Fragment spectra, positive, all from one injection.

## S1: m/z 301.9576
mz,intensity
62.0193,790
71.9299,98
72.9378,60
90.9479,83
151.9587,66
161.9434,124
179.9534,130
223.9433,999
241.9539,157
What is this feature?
Reads as inorganic or metal-containing ion. RT 2.5 min.

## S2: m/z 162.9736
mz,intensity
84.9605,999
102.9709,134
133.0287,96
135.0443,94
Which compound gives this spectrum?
Likely calcium adduct ion: CaC3H7O3S+. RT 2.6 min.

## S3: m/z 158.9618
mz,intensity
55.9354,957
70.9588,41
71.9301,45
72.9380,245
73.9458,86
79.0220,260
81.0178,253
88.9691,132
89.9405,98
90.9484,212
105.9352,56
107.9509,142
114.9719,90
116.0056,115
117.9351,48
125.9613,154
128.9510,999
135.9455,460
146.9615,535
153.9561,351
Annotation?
Reads as inorganic or metal-containing ion. RT 2.6 min.

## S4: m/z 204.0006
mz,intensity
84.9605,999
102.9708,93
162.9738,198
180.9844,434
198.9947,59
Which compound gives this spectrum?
Reads as inorganic or metal-containing ion. RT 2.6 min.

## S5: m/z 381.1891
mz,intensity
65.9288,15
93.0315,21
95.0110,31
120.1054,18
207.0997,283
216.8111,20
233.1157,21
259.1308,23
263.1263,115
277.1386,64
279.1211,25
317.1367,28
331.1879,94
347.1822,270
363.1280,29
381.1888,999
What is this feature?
Ion C18H30NaO7+, likely [M+Na]+ of C18H30O7; structure open. RT 2.6 min.

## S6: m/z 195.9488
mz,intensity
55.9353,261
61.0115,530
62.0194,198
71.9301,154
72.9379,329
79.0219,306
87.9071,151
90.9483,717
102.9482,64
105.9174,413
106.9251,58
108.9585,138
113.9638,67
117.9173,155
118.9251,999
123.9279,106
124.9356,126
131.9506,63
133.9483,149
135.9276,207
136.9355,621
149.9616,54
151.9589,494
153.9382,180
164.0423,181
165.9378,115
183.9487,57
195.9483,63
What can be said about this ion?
Reads as inorganic or metal-containing ion. RT 2.6 min.

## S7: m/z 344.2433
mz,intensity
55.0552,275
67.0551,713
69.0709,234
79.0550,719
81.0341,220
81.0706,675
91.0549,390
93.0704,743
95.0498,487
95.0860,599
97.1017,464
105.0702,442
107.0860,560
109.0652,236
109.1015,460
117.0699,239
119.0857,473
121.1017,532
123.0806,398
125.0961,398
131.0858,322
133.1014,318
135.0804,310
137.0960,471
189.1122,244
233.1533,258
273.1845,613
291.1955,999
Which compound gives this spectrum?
A weak lead: FA 18:3;O3, C18H30O5, [M+NH4]+. RT 2.6 min.
Assigned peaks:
- 55.0552: C4H7+
- 67.0551: C5H7+
- 69.0709: C5H9+
- 79.0550: C6H7+
- 81.0341: C5H5O+
- 81.0706: C6H9+
- 91.0549: C7H7+
- 93.0704: C7H9+
- 95.0498: C6H7O+
- 95.0860: C7H11+
- 97.1017: C7H13+
- 105.0702: C8H9+
- 107.0860: C8H11+
- 109.0652: C7H9O+
- 109.1015: C8H13+
- 117.0699: C9H9+
- 119.0857: C9H11+
- 121.1017: C9H13+
- 123.0806: C8H11O+
- 125.0961: C8H13O+
- 131.0858: C10H11+
- 133.1014: C10H13+
- 135.0804: C9H11O+
- 137.0960: C9H13O+
- 189.1122: C9H17O4+
- 233.1533: C15H21O2+
- 273.1845: C18H25O2+ loss of H9NO3
- 291.1955: C18H27O3+ loss of 2 H2O + NH3

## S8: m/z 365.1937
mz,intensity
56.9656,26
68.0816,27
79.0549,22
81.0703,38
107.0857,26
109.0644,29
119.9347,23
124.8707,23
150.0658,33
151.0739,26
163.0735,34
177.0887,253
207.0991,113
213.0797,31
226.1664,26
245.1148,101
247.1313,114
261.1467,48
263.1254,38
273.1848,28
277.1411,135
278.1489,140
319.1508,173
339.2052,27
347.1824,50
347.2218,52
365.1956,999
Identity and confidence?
Ion C18H30NaO6+, likely [M+Na]+ of C18H30O6; structure open. This scan alone may not settle the call. RT 2.6 min.
Assigned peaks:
- 79.0549: C6H7+
- 81.0703: C6H9+
- 107.0857: C8H11+
- 109.0644: C7H9O+
- 151.0739: C7H12NaO2+
- 163.0735: C8H12NaO2+
- 177.0887: C9H14NaO2+
- 207.0991: C10H16NaO3+
- 245.1148: C13H18NaO3+
- 247.1313: C13H20NaO3+
- 261.1467: C14H22NaO3+
- 263.1254: C13H20NaO4+
- 273.1848: C18H25O2+ loss of H5NaO4
- 277.1411: C14H22NaO4+ loss of C4H8O2
- 319.1508: C16H24NaO5+ loss of C2H6O
- 347.1824: C18H28NaO5+ loss of H2O
- 365.1956: precursor

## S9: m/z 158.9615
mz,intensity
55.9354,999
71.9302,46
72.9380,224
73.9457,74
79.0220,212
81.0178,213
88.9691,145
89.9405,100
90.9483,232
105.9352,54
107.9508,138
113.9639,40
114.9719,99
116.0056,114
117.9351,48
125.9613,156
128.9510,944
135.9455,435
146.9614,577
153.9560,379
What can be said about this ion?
Reads as inorganic or metal-containing ion. RT 2.6 min.

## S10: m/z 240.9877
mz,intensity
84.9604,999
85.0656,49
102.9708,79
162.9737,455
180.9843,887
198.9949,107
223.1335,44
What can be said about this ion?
Reads as inorganic or metal-containing ion. RT 2.6 min.

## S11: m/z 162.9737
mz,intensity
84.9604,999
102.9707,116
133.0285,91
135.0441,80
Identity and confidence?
Likely calcium adduct ion: CaC3H7O3S+. RT 2.6 min.

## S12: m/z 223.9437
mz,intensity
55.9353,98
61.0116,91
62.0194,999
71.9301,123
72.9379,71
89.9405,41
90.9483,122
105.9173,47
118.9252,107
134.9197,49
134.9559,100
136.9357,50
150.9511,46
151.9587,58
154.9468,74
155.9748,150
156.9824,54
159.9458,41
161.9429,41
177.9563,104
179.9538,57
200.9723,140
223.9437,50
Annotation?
Reads as inorganic or metal-containing ion. RT 2.6 min.

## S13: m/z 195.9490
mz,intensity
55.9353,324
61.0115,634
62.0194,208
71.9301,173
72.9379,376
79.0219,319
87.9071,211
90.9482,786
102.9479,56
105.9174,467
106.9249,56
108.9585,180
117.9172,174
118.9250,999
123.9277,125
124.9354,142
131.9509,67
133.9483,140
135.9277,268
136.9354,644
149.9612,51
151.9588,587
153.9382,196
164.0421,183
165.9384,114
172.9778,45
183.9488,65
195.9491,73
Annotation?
Reads as inorganic or metal-containing ion. RT 2.6 min.

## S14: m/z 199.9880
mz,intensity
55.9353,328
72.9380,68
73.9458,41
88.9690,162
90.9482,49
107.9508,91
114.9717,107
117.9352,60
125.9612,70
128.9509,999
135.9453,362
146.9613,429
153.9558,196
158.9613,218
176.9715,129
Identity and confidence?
Reads as inorganic or metal-containing ion. RT 2.6 min.

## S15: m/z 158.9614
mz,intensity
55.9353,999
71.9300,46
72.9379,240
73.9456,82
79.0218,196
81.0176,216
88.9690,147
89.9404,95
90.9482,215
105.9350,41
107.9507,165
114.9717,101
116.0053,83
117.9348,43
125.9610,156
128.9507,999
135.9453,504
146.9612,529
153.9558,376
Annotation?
Reads as inorganic or metal-containing ion. RT 2.6 min.

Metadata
Sample origin: Plumeria rubra
Instrument: Q Exactive
Study design: A toy ecometabolomics dataset of leaf extracts from many tropical plant species, each species sampled once or twice. It was built for a workshop on synthesising plant metabolomics with biodiversity and ecology. There is no treatment contrast.
Material: leaves
Method: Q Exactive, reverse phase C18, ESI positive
Extract: ethyl acetate (100%)
Project: sdiv ecometabolomics toydataset
